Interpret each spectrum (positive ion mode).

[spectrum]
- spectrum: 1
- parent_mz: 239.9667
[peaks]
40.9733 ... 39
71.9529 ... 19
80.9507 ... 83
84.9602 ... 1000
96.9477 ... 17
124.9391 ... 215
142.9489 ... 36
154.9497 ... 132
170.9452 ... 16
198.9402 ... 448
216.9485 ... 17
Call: Reads as inorganic or metal-containing ion. tR 0.6 min.

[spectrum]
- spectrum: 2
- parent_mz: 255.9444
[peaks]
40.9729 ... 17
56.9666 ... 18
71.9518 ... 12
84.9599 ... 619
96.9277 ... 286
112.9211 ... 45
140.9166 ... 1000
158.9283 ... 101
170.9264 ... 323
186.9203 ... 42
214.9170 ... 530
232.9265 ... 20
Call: Reads as inorganic or metal-containing ion. tR 0.6 min.

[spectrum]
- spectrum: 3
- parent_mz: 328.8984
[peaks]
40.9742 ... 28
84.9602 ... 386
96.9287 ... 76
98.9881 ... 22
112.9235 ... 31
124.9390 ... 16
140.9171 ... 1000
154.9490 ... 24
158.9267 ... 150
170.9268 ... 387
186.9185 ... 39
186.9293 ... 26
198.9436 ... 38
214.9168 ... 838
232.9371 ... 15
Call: Reads as inorganic or metal-containing ion. tR 0.6 min.

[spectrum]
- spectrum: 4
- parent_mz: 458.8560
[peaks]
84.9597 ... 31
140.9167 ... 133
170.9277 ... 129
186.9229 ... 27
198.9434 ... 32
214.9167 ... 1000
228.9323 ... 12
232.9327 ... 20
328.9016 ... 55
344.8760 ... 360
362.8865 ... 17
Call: Reads as inorganic or metal-containing ion. tR 0.6 min.

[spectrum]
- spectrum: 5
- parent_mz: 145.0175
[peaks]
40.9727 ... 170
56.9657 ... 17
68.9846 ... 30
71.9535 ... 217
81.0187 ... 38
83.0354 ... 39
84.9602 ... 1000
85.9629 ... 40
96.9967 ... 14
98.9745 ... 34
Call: Reads as inorganic or metal-containing ion. tR 0.6 min.

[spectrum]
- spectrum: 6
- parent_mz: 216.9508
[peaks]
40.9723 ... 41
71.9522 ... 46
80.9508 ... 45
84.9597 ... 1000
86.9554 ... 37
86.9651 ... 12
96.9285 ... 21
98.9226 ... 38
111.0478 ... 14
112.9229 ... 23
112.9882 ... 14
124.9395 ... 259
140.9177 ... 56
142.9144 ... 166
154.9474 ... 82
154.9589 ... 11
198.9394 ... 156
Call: Reads as inorganic or metal-containing ion. tR 0.6 min.

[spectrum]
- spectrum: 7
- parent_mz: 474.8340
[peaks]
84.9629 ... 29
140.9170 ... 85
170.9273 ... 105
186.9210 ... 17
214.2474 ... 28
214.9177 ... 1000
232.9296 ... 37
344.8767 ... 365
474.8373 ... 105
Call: Reads as inorganic or metal-containing ion. tR 0.6 min.

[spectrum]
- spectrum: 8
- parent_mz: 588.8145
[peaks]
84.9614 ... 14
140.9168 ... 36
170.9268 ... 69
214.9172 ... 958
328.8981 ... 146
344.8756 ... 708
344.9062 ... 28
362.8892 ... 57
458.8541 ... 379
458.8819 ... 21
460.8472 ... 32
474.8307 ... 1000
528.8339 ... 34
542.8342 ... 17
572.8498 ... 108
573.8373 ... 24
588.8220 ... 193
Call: Reads as inorganic or metal-containing ion. tR 0.6 min.

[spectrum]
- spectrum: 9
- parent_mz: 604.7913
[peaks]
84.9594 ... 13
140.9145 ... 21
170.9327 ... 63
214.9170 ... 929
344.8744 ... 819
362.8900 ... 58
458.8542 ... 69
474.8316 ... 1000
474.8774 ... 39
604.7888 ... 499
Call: Reads as inorganic or metal-containing ion. tR 0.6 min.

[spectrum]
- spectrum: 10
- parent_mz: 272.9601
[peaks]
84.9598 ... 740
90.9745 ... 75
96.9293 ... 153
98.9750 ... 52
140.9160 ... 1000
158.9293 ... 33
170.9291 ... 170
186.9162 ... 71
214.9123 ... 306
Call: Reads as inorganic or metal-containing ion. tR 0.6 min.

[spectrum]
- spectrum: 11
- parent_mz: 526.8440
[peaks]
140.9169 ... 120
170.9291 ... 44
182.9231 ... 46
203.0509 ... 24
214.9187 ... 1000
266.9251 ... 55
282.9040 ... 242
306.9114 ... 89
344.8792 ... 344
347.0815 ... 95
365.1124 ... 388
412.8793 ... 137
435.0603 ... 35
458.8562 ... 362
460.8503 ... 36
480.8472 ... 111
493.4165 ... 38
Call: Reads as inorganic or metal-containing ion. tR 0.6 min.

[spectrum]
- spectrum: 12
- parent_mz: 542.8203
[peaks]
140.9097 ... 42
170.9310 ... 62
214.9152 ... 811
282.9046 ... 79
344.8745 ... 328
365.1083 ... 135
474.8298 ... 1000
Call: Reads as inorganic or metal-containing ion. tR 0.6 min.

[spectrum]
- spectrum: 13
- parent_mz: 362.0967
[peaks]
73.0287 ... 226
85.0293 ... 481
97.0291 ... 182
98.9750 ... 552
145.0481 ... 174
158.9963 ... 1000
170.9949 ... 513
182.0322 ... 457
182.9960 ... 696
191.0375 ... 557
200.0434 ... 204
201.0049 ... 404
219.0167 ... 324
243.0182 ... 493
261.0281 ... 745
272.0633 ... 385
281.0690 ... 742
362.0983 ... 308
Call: Neutral losses: C6H10O5 to 200.0434, C6H12O6 to 182.0322. By mass alone: 97.0291 C5H5O2+, 85.0293 C4H5O2+, 73.0287 C3H5O2+. tR 0.6 min.

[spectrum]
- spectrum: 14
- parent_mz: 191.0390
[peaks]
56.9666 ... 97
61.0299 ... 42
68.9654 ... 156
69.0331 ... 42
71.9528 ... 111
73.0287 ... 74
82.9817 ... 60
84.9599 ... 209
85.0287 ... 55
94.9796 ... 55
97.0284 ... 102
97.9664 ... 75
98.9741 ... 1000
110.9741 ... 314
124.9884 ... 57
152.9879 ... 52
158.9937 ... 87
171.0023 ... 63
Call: Likely calcium adduct ion: CaC6H14NOCl+. tR 0.6 min.

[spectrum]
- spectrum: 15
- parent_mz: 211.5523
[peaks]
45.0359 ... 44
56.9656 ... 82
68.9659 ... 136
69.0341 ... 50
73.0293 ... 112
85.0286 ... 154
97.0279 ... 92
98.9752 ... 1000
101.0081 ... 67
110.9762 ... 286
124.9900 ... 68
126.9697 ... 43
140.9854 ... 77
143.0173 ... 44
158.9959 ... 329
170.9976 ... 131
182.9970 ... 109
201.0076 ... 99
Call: No confident match or formula. tR 0.6 min.

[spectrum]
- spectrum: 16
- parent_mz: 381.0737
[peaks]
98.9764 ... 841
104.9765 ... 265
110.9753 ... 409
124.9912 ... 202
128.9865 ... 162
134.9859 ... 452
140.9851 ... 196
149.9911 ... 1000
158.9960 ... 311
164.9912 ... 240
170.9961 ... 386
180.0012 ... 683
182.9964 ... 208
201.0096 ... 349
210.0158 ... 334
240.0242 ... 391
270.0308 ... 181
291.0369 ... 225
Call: Likely calcium adduct ion: CaC9H25O11S+. tR 0.6 min.

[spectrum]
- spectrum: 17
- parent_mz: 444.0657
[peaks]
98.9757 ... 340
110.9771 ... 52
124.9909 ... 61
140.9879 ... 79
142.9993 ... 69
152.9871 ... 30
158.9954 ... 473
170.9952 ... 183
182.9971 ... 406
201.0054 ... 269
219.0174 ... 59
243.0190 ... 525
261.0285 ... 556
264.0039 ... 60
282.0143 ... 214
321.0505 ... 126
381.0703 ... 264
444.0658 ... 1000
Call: Neutral losses: C6H10O5 to 282.0143, C6H12O6 to 264.0039. tR 0.7 min.

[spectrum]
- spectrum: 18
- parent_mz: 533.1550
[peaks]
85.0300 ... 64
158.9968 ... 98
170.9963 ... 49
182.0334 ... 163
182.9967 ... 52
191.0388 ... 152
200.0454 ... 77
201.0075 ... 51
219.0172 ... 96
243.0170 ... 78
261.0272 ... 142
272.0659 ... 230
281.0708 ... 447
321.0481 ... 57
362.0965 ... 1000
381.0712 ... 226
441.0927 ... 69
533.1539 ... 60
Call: Candidate ion formulas, none certain: C19H35O13P2+ (score 0.10, explains 96%). tR 0.7 min.

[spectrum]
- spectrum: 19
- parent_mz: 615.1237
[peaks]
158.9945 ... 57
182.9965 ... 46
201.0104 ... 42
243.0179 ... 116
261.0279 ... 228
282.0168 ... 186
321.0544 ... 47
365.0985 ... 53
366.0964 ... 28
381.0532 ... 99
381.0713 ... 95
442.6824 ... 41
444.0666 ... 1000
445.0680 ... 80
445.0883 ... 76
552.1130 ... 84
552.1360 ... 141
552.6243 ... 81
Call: Best ion formula, uncertain: C23H23F7N4O6P+. tR 0.7 min.

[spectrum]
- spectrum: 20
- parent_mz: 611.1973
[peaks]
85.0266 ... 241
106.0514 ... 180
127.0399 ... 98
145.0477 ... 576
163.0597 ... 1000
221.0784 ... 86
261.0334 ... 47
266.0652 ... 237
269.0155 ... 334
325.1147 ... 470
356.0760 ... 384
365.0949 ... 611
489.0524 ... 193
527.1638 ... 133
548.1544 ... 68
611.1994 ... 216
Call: Best ion formula, uncertain: C28H35O15+. tR 0.7 min.

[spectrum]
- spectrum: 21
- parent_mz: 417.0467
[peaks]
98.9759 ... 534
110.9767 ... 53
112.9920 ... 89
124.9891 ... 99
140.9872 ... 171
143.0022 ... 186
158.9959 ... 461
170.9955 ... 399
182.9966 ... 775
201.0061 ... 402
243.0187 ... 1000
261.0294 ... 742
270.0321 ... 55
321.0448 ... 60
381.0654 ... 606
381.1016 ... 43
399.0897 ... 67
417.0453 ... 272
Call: Candidate ion formulas, none certain: C11H19N2O11P2+ (score 0.10, explains 85%). tR 0.7 min.

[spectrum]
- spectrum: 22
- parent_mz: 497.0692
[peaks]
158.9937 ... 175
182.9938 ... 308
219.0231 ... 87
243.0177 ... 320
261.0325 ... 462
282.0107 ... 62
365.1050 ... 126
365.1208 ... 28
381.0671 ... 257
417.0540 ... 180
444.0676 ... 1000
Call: Candidate ion formulas, none certain: C20H21N2O9S2+ (score 0.09, explains 100%). tR 0.7 min.

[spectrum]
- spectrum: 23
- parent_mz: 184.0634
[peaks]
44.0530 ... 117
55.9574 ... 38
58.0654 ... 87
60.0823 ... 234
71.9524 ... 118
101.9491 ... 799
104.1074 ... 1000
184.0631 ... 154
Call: Tentatively choline sulfate, C[N+](C)(C)CCOS(=O)(=O)[O-] (C5H14NO4S, [M]+). Much of the strong signal is not assigned to this ion. tR 0.7 min.

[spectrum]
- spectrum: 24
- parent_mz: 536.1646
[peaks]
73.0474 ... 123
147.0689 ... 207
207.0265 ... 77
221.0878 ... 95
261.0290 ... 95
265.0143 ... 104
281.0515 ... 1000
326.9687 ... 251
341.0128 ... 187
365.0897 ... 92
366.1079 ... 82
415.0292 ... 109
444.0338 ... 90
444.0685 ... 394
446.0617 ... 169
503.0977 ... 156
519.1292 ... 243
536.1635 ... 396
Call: Reads as siloxane background ion. This scan alone may not settle the call. tR 0.8 min.

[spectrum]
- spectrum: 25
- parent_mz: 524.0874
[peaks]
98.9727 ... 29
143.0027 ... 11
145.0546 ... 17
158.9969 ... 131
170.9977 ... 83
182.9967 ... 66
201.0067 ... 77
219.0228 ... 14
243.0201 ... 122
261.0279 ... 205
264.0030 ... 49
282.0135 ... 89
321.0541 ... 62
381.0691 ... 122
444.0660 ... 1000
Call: Candidate ion formulas, none certain: C26H17F3N3O4S+ (score 0.39, explains 96%). tR 0.8 min.

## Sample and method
Source given for the study: unidentified soil organisms
Instrument: TripleTOF 5600
Method: positive mode, TripleTOF 5600
Material: soil
Project: Nitrogen deposition soil samples
